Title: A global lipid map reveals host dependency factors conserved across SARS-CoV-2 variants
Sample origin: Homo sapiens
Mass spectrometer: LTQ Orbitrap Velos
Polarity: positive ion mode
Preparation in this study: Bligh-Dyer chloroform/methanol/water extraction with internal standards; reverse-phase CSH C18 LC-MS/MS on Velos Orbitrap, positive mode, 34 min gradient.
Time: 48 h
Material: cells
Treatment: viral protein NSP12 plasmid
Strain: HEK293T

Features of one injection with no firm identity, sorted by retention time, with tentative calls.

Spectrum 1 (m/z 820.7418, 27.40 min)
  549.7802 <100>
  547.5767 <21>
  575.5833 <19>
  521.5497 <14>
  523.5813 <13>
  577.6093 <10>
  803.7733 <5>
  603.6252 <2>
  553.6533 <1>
The ion is C51H98NO6+. This scan alone may not settle the call. Some main peaks are unassigned, so the spectrum may be mixed.

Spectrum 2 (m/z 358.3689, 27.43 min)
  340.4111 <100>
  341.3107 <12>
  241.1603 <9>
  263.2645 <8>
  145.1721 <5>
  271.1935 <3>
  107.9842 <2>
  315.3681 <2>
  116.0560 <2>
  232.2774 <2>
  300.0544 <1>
Best ion formula, uncertain: C22H48NO2+.

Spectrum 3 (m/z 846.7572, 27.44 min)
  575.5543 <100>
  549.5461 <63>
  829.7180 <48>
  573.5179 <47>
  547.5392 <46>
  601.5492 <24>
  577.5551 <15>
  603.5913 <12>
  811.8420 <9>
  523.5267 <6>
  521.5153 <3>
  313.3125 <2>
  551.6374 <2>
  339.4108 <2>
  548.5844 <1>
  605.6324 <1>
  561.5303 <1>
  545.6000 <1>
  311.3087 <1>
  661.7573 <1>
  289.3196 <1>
Best ion formula, uncertain: C53H100NO6+. Some main peaks are unassigned, so the spectrum may be mixed.

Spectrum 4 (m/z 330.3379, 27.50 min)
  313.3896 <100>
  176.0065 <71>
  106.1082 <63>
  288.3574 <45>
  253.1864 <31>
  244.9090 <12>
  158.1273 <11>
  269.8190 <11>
Best ion formula, uncertain: C20H44NO2+. Some main peaks are unassigned, so the spectrum may be mixed.

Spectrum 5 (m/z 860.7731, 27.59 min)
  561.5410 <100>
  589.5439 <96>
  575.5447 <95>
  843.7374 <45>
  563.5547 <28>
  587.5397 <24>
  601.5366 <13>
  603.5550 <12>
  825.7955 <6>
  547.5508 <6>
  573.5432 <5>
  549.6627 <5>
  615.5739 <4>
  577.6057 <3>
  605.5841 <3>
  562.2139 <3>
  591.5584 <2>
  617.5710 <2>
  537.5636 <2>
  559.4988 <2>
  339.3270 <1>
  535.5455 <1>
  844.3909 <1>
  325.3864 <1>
Best ion formula, uncertain: C54H102NO6+.

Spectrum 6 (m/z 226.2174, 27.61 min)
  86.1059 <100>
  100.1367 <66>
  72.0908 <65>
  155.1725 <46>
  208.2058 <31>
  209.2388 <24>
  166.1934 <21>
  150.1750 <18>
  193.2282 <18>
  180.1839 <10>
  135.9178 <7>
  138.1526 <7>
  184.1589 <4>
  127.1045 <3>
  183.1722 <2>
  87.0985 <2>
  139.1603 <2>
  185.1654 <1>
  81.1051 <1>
Best ion formula, uncertain: C14H28NO+. This scan alone may not settle the call. Some main peaks are unassigned, so the spectrum may be mixed.

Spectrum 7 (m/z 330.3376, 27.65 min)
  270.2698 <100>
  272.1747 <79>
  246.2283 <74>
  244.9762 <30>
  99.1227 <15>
The ion is C20H44NO2+. Some main peaks are unassigned, so the spectrum may be mixed.

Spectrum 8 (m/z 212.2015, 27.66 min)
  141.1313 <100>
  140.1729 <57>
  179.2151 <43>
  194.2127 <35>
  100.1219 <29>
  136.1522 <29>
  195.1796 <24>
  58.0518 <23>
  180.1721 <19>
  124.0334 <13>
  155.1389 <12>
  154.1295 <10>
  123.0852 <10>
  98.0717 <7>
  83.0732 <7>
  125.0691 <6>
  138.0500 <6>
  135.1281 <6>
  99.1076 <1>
Best ion formula, uncertain: C13H26NO+. Some main peaks are unassigned, so the spectrum may be mixed.
